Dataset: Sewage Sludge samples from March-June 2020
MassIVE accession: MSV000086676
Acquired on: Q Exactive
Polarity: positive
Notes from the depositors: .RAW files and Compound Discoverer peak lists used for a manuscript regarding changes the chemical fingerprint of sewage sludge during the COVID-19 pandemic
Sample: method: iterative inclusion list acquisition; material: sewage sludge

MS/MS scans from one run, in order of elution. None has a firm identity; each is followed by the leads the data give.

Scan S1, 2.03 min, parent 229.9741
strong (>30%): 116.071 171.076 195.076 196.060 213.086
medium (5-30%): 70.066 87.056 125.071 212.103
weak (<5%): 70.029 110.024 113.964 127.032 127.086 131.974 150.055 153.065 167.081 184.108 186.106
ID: Formula: undetermined. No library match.

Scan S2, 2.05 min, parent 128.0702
strong (>30%): 82.066 [C5H8N+] 86.061 [C4H8NO+] 128.071 [C6H10NO2+ precursor]
medium (5-30%): 55.055 [C4H7+] 60.045 [C2H6NO+] 69.071 [C5H9+] 70.066 [C4H8N+] 86.097 100.076 [C5H10NO+] 111.055
weak (<5%): 58.066 58.981 60.085 67.056 69.034 72.045 83.050 84.081 110.061 111.044 111.091 118.074
ID: Ion formula C6H10NO2+; adduct and structure open. This scan alone may not settle the call.

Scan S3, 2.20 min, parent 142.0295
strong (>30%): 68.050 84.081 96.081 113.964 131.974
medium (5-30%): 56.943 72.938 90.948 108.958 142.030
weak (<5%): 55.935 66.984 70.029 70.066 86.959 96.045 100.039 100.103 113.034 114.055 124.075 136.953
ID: Formula: undetermined. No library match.
